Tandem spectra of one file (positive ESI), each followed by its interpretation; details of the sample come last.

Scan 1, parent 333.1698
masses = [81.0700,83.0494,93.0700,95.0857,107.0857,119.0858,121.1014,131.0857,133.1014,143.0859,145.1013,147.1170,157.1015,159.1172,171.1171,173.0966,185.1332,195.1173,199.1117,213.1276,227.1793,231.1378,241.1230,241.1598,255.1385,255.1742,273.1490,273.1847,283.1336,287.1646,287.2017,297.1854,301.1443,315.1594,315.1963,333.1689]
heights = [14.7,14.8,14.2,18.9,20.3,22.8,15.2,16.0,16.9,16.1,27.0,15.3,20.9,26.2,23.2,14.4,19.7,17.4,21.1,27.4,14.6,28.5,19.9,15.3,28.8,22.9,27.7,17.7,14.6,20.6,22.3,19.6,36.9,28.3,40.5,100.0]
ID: Composition C19H25O5+; not identified further. Retention time: 8.8 min.
Annotated peaks: 81.0700 = C6H9+ | 83.0494 = C5H7O+ | 93.0700 = C7H9+ | 95.0857 = C7H11+ | 107.0857 = C8H11+ | 119.0858 = C9H11+ | 121.1014 = C9H13+ | 131.0857 = C10H11+ | 133.1014 = C10H13+ | 143.0859 = C11H11+ | 145.1013 = C11H13+ | 147.1170 = C11H15+ | 157.1015 = C12H13+ | 159.1172 = C12H15+ | 171.1171 = C13H15+ | 173.0966 = C12H13O+ | 185.1332 = C14H17+ | 195.1173 = C15H15+ | 199.1117 = C14H15O+ | 213.1276 = C15H17O+ | 227.1793 = C17H23+ | 231.1378 = C15H19O2+ | 241.1230 = C16H17O2+ | 241.1598 = C17H21O+ | 255.1385 = C17H19O2+ | 255.1742 = C18H23O+ | 273.1490 = C17H21O3+ | 283.1336 = C18H19O3+ | 287.1646 = C18H23O3+ | 301.1443 = C18H21O4+ | 315.1594 = C19H23O4+ | 333.1689 = precursor

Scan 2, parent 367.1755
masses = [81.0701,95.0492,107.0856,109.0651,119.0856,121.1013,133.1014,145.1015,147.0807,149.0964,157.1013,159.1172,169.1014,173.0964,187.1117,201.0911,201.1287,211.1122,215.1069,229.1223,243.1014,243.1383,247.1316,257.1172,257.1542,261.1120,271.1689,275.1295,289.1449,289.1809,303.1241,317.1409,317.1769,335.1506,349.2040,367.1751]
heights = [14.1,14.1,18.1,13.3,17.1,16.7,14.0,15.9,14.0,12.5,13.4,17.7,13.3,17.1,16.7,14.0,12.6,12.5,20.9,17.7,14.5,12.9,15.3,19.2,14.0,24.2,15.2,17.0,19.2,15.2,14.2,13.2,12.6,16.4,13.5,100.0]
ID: C19H27O7+; most likely C19H26O7 as [M+H]+. No structure assigned. Retention time: 8.6 min.
Annotated peaks: 81.0701 = C6H9+ | 95.0492 = C6H7O+ | 107.0856 = C8H11+ | 109.0651 = C7H9O+ | 119.0856 = C9H11+ | 121.1013 = C9H13+ | 133.1014 = C10H13+ | 145.1015 = C11H13+ | 147.0807 = C10H11O+ | 149.0964 = C10H13O+ | 157.1013 = C12H13+ | 159.1172 = C12H15+ | 169.1014 = C13H13+ | 173.0964 = C12H13O+ | 187.1117 = C13H15O+ | 201.0911 = C13H13O2+ | 215.1069 = C14H15O2+ | 229.1223 = C15H17O2+ | 243.1383 = C16H19O2+ | 257.1172 = C16H17O3+ | 257.1542 = C17H21O2+ | 261.1120 = C15H17O4+ | 271.1689 = C18H23O2+ | 289.1809 = C18H25O3+ | 303.1241 = C17H19O5+ | 367.1751 = precursor

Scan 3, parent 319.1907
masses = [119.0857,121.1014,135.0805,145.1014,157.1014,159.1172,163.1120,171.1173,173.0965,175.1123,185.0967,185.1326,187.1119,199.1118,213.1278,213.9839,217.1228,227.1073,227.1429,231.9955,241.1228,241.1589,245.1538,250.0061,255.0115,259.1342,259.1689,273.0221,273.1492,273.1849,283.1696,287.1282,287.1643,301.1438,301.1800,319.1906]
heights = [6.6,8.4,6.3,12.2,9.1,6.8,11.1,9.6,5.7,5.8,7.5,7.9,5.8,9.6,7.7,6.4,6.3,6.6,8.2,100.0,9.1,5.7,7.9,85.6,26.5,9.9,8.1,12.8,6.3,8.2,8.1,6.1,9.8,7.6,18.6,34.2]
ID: Composition C19H27O4+; not identified further. Some main peaks are unassigned, so the spectrum may be mixed. Retention time: 8.5 min.

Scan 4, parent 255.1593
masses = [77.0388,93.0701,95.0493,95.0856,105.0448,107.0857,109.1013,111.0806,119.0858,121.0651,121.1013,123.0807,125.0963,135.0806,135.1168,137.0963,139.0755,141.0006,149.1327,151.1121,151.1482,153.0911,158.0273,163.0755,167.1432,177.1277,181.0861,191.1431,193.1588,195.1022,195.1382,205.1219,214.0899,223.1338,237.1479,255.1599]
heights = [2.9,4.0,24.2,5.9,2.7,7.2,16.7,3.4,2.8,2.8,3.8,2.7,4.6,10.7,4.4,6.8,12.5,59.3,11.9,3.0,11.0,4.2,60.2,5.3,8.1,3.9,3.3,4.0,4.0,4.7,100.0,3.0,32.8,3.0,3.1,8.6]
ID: C14H23O4+; most likely C14H22O4 as [M+H]+. No structure assigned. Retention time: 8.5 min.
Annotated peaks: 95.0493 = C6H7O+ | 95.0856 = C7H11+ | 107.0857 = C8H11+ | 109.1013 = C8H13+ | 125.0963 = C8H13O+ | 135.0806 = C9H11O+ | 135.1168 = C10H15+ | 137.0963 = C9H13O+ | 139.0755 = C8H11O2+ | 149.1327 = C11H17+ | 151.1482 = C11H19+ | 153.0911 = C9H13O2+ | 167.1432 = C11H19O+ | 191.1431 = C13H19O+ | 195.1022 = C11H15O3+ | 195.1382 = C12H19O2+ | 255.1599 = precursor

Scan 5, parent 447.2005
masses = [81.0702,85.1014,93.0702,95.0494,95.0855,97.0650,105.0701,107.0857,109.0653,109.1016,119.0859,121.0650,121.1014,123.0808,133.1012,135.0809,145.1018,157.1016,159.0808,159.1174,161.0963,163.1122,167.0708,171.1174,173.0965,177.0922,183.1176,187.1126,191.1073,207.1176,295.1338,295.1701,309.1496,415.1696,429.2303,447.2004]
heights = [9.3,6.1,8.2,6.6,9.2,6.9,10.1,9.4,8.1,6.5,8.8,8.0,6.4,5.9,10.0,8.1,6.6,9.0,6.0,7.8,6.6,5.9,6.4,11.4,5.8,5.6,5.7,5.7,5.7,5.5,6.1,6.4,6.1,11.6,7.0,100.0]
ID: Best ion formula, uncertain: C24H31O8+. This scan alone may not settle the call. Retention time: 8.6 min.
Annotated peaks: 81.0702 = C6H9+ | 85.1014 = C6H13+ | 93.0702 = C7H9+ | 95.0494 = C6H7O+ | 95.0855 = C7H11+ | 97.0650 = C6H9O+ | 105.0701 = C8H9+ | 107.0857 = C8H11+ | 109.0653 = C7H9O+ | 109.1016 = C8H13+ | 119.0859 = C9H11+ | 121.0650 = C8H9O+ | 121.1014 = C9H13+ | 123.0808 = C8H11O+ | 133.1012 = C10H13+ | 135.0809 = C9H11O+ | 145.1018 = C11H13+ | 157.1016 = C12H13+ | 159.0808 = C11H11O+ | 159.1174 = C12H15+ | 161.0963 = C11H13O+ | 163.1122 = C11H15O+ | 167.0708 = C9H11O3+ | 171.1174 = C13H15+ | 173.0965 = C12H13O+ | 177.0922 = C11H13O2+ | 183.1176 = C14H15+ | 187.1126 = C13H15O+ | 191.1073 = C12H15O2+ | 207.1176 = C16H15+ | 295.1338 = C19H19O3+ | 295.1701 = C20H23O2+ | 309.1496 = C20H21O3+ | 447.2004 = precursor

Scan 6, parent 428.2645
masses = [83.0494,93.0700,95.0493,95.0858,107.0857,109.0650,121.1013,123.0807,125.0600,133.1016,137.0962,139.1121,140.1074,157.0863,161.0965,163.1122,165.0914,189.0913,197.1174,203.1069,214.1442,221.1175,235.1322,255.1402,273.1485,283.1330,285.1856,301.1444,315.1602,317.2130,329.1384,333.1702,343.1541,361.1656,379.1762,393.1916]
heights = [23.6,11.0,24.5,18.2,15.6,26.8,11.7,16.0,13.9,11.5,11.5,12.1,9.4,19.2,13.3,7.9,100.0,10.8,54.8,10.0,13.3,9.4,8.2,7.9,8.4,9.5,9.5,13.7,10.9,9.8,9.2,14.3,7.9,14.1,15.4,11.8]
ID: C22H38NO7+; most likely C22H37NO7 as [M+H]+. No structure assigned. Retention time: 8.5 min.
Annotated peaks: 83.0494 = C5H7O+ | 93.0700 = C7H9+ | 95.0493 = C6H7O+ | 95.0858 = C7H11+ | 107.0857 = C8H11+ | 109.0650 = C7H9O+ | 121.1013 = C9H13+ | 123.0807 = C8H11O+ | 125.0600 = C7H9O2+ | 133.1016 = C10H13+ | 137.0962 = C9H13O+ | 139.1121 = C9H15O+ | 140.1074 = C8H14NO+ | 157.0863 = C8H13O3+ | 161.0965 = C11H13O+ | 163.1122 = C11H15O+ | 165.0914 = C10H13O2+ | 189.0913 = C12H13O2+ | 197.1174 = C11H17O3+ | 203.1069 = C13H15O2+ | 214.1442 = C11H20NO3+ | 221.1175 = C13H17O3+ | 285.1856 = C19H25O2+ | 315.1602 = C19H23O4+ | 333.1702 = C19H25O5+

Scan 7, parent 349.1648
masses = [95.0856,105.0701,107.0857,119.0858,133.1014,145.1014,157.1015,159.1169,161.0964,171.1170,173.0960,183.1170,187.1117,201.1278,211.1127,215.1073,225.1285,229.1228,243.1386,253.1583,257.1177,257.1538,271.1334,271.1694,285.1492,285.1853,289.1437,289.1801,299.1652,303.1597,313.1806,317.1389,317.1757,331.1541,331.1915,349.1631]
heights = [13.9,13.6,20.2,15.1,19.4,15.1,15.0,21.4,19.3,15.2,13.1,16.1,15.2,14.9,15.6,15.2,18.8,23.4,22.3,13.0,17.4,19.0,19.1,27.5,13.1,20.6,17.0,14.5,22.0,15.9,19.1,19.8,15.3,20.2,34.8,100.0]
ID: Composition C19H25O6+; not identified further. Retention time: 8.4 min.
Annotated peaks: 95.0856 = C7H11+ | 105.0701 = C8H9+ | 107.0857 = C8H11+ | 119.0858 = C9H11+ | 133.1014 = C10H13+ | 145.1014 = C11H13+ | 157.1015 = C12H13+ | 159.1169 = C12H15+ | 161.0964 = C11H13O+ | 171.1170 = C13H15+ | 173.0960 = C12H13O+ | 183.1170 = C14H15+ | 187.1117 = C13H15O+ | 201.1278 = C14H17O+ | 211.1127 = C15H15O+ | 215.1073 = C14H15O2+ | 225.1285 = C16H17O+ | 229.1228 = C15H17O2+ | 243.1386 = C16H19O2+ | 253.1583 = C18H21O+ | 257.1177 = C16H17O3+ | 257.1538 = C17H21O2+ | 271.1334 = C17H19O3+ | 271.1694 = C18H23O2+ | 285.1492 = C18H21O3+ | 289.1437 = C17H21O4+ | 303.1597 = C18H23O4+ | 317.1389 = C18H21O5+ | 331.1541 = C19H23O5+ | 349.1631 = precursor

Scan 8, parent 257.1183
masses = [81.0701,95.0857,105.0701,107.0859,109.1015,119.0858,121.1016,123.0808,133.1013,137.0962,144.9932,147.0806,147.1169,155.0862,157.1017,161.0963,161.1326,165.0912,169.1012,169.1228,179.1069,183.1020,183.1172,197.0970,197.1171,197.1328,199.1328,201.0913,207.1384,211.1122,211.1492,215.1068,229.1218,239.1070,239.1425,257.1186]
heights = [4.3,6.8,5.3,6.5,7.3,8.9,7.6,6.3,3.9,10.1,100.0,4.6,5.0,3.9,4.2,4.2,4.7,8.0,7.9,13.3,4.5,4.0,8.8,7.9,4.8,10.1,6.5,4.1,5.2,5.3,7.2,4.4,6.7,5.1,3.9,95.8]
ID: Best ion formula, uncertain: C11H22NaO3S+. Retention time: 8.9 min.
Annotated peaks: 81.0701 = C6H9+ | 95.0857 = C7H11+ | 105.0701 = C8H9+ | 107.0859 = C8H11+ | 109.1015 = C8H13+ | 119.0858 = C9H11+ | 121.1016 = C9H13+ | 123.0808 = C8H11O+ | 137.0962 = C9H13O+ | 144.9932 = C3H6NaO3S+ | 147.1169 = C11H15+ | 169.1228 = C10H17O2+ | 183.1172 = C9H20NaS+ | 197.0970 = C9H18NaOS+ | 199.1328 = C11H19O3+ | 201.0913 = C8H18NaO2S+ | 211.1122 = C10H20NaOS+ | 257.1186 = precursor

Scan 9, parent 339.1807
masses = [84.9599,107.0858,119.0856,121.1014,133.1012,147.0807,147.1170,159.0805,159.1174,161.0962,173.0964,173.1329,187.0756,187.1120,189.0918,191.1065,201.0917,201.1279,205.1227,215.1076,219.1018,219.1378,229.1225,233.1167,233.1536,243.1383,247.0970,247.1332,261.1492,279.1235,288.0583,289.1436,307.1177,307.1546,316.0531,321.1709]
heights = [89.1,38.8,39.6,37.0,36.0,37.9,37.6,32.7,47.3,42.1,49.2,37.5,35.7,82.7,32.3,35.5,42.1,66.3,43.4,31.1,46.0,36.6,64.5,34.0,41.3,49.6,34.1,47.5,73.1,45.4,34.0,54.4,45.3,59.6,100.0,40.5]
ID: C18H27O6+; most likely C18H26O6 as [M+H]+. No structure assigned. Retention time: 8.4 min.
Annotated peaks: 107.0858 = C8H11+ | 119.0856 = C9H11+ | 121.1014 = C9H13+ | 133.1012 = C10H13+ | 147.0807 = C10H11O+ | 147.1170 = C11H15+ | 159.0805 = C11H11O+ | 159.1174 = C12H15+ | 161.0962 = C11H13O+ | 173.0964 = C12H13O+ | 173.1329 = C13H17+ | 187.1120 = C13H15O+ | 189.0918 = C12H13O2+ | 191.1065 = C12H15O2+ | 201.1279 = C14H17O+ | 205.1227 = C13H17O2+ | 219.1018 = C13H15O3+ | 219.1378 = C14H19O2+ | 229.1225 = C15H17O2+ | 233.1167 = C14H17O3+ | 233.1536 = C15H21O2+ | 243.1383 = C16H19O2+ | 247.1332 = C15H19O3+ | 261.1492 = C16H21O3+ | 279.1235 = C15H19O5+ | 289.1436 = C17H21O4+ | 307.1546 = C17H23O5+ | 321.1709 = C18H25O5+

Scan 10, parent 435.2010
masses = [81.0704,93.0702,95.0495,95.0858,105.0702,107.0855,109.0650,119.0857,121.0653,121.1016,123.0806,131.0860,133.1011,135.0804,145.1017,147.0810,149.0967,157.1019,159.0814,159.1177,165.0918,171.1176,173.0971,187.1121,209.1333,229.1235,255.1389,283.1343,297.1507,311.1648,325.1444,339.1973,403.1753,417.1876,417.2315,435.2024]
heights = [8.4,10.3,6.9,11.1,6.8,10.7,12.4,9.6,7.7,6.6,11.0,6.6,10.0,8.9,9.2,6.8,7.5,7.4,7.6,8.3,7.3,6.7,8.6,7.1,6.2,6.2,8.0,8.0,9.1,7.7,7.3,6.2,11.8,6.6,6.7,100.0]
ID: C23H31O8+; most likely C23H30O8 as [M+H]+. No structure assigned. Retention time: 8.7 min.
Annotated peaks: 81.0704 = C6H9+ | 93.0702 = C7H9+ | 95.0495 = C6H7O+ | 95.0858 = C7H11+ | 105.0702 = C8H9+ | 107.0855 = C8H11+ | 109.0650 = C7H9O+ | 119.0857 = C9H11+ | 121.0653 = C8H9O+ | 121.1016 = C9H13+ | 123.0806 = C8H11O+ | 131.0860 = C10H11+ | 133.1011 = C10H13+ | 135.0804 = C9H11O+ | 145.1017 = C11H13+ | 147.0810 = C10H11O+ | 149.0967 = C10H13O+ | 157.1019 = C12H13+ | 159.0814 = C11H11O+ | 159.1177 = C12H15+ | 165.0918 = C10H13O2+ | 171.1176 = C13H15+ | 173.0971 = C12H13O+ | 187.1121 = C13H15O+ | 209.1333 = C16H17+ | 229.1235 = C15H17O2+ | 255.1389 = C17H19O2+ | 283.1343 = C18H19O3+ | 311.1648 = C20H23O3+ | 325.1444 = C20H21O4+ | 403.1753 = C22H27O7+ | 435.2024 = precursor

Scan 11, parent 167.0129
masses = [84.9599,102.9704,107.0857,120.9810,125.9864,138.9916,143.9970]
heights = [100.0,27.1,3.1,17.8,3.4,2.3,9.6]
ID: Reads as inorganic or metal-containing ion. Retention time: 8.4 min.

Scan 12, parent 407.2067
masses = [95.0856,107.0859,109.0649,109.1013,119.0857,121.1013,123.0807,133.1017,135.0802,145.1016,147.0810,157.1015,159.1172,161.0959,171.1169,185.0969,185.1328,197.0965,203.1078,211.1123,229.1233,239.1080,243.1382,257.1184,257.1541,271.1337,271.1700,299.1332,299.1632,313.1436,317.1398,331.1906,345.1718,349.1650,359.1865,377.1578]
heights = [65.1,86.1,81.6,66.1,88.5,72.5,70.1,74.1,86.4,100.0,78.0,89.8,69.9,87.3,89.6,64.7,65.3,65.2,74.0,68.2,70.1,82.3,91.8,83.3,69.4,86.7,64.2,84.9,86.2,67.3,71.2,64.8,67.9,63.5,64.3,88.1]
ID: C22H31O7+; most likely C22H30O7 as [M+H]+. No structure assigned. Retention time: 8.8 min.
Annotated peaks: 95.0856 = C7H11+ | 107.0859 = C8H11+ | 109.0649 = C7H9O+ | 109.1013 = C8H13+ | 119.0857 = C9H11+ | 121.1013 = C9H13+ | 123.0807 = C8H11O+ | 133.1017 = C10H13+ | 135.0802 = C9H11O+ | 145.1016 = C11H13+ | 147.0810 = C10H11O+ | 157.1015 = C12H13+ | 159.1172 = C12H15+ | 161.0959 = C11H13O+ | 171.1169 = C13H15+ | 185.0969 = C13H13O+ | 185.1328 = C14H17+ | 197.0965 = C14H13O+ | 203.1078 = C13H15O2+ | 211.1123 = C15H15O+ | 229.1233 = C15H17O2+ | 243.1382 = C16H19O2+ | 257.1184 = C16H17O3+ | 257.1541 = C17H21O2+ | 271.1337 = C17H19O3+ | 271.1700 = C18H23O2+ | 313.1436 = C19H21O4+ | 317.1398 = C18H21O5+ | 331.1906 = C20H27O4+ | 349.1650 = C19H25O6+ | 359.1865 = C21H27O5+
Chance of each structure for C22H30O7 [M+H]+: COC1=C(C)C2(O)CC(=O)OC3CC4C(C)CC(O)C(=O)C4(C)C(C)(C1=O)C32C, p=0.06 | Picrasin E, COC1=CC(C)C2CC3OC(=O)CC4(O)C(C)C5OCOC5C(C2(C)C1=O)C34C, p=0.06 | not listed, p=0.88

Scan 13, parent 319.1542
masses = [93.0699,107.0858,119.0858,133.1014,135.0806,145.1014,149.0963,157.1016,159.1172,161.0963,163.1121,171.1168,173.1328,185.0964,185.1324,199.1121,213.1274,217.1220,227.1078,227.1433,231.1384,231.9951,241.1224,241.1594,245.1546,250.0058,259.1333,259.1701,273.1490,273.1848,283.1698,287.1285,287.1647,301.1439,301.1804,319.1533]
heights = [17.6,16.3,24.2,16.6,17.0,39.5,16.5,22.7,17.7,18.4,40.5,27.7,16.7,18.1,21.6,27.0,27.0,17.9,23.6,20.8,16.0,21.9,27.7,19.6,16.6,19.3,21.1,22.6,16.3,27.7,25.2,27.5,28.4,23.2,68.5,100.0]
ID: Composition C18H23O5+; not identified further. Retention time: 8.4 min.
Annotated peaks: 93.0699 = C7H9+ | 107.0858 = C8H11+ | 119.0858 = C9H11+ | 133.1014 = C10H13+ | 135.0806 = C9H11O+ | 145.1014 = C11H13+ | 149.0963 = C10H13O+ | 157.1016 = C12H13+ | 159.1172 = C12H15+ | 161.0963 = C11H13O+ | 163.1121 = C11H15O+ | 171.1168 = C13H15+ | 173.1328 = C13H17+ | 185.0964 = C13H13O+ | 185.1324 = C14H17+ | 199.1121 = C14H15O+ | 213.1274 = C15H17O+ | 217.1220 = C14H17O2+ | 227.1078 = C15H15O2+ | 227.1433 = C16H19O+ | 231.1384 = C15H19O2+ | 241.1224 = C16H17O2+ | 241.1594 = C17H21O+ | 245.1546 = C16H21O2+ | 259.1333 = C16H19O3+ | 273.1490 = C17H21O3+ | 287.1285 = C17H19O4+ | 301.1439 = C18H21O4+ | 319.1533 = precursor

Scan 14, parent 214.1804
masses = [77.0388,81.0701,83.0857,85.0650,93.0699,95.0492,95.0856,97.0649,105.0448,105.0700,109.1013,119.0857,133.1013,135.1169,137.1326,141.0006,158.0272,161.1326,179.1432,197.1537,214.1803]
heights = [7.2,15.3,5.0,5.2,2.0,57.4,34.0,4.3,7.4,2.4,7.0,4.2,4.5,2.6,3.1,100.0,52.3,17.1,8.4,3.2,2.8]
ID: Composition C12H24NO2+; not identified further. Some main peaks are unassigned, so the spectrum may be mixed. Retention time: 8.6 min.

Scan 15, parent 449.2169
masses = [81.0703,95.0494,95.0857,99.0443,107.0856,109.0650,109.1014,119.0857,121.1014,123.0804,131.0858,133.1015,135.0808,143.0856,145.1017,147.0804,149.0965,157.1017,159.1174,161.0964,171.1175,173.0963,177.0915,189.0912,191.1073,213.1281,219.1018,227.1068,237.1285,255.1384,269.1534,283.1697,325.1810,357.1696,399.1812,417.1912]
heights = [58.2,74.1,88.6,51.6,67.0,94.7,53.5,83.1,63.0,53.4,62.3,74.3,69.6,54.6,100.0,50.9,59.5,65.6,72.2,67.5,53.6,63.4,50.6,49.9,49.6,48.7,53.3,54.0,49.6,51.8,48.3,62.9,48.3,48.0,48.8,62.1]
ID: C24H33O8+; most likely C24H32O8 as [M+H]+. No structure assigned. Retention time: 8.7 min.
Annotated peaks: 81.0703 = C6H9+ | 95.0494 = C6H7O+ | 95.0857 = C7H11+ | 99.0443 = C5H7O2+ | 107.0856 = C8H11+ | 109.0650 = C7H9O+ | 109.1014 = C8H13+ | 119.0857 = C9H11+ | 121.1014 = C9H13+ | 123.0804 = C8H11O+ | 131.0858 = C10H11+ | 133.1015 = C10H13+ | 135.0808 = C9H11O+ | 143.0856 = C11H11+ | 145.1017 = C11H13+ | 147.0804 = C10H11O+ | 149.0965 = C10H13O+ | 157.1017 = C12H13+ | 159.1174 = C12H15+ | 161.0964 = C11H13O+ | 171.1175 = C13H15+ | 173.0963 = C12H13O+ | 177.0915 = C11H13O2+ | 189.0912 = C12H13O2+ | 191.1073 = C12H15O2+ | 213.1281 = C15H17O+ | 219.1018 = C13H15O3+ | 227.1068 = C15H15O2+ | 237.1285 = C17H17O+ | 255.1384 = C17H19O2+ | 269.1534 = C18H21O2+ | 283.1697 = C19H23O2+ | 325.1810 = C21H25O3+ | 357.1696 = C21H25O5+ | 399.1812 = C23H27O6+ | 417.1912 = C23H29O7+

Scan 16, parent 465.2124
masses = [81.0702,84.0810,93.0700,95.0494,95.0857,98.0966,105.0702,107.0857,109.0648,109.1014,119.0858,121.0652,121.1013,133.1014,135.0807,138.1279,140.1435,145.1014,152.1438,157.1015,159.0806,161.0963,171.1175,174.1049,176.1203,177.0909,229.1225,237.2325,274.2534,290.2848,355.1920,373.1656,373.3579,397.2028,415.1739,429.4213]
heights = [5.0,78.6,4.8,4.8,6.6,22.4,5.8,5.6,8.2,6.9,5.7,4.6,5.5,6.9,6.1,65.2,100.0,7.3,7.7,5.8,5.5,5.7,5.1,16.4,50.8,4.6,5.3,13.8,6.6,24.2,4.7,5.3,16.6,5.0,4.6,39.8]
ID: Fragments with one fitting formula: 171.1175 C13H15+, 157.1015 C12H13+, 152.1438 C10H18N+, 145.1014 C11H13+, 140.1435 C9H18N+, 138.1279 C9H16N+, 135.0807 C9H11O+, 133.1014 C10H13+, 121.1013 C9H13+, 119.0858 C9H11+, 109.1014 C8H13+, 109.0648 C7H9O+, 107.0857 C8H11+, 105.0702 C8H9+, 98.0966 C6H12N+, 95.0857 C7H11+, 84.0810 C5H10N+. Possible markers: 84.0810 (lysine or pipecolate immonium). Retention time: 8.3 min.

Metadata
Source given for the study: environmental samples
Acquired on: Q Exactive
Preparation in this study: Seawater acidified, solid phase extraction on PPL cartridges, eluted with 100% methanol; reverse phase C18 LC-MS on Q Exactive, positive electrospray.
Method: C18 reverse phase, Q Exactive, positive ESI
Extract: solid phase extraction (PPL), methanol
Material: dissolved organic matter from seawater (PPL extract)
Data set: Lab ETNP 2017 and 2018
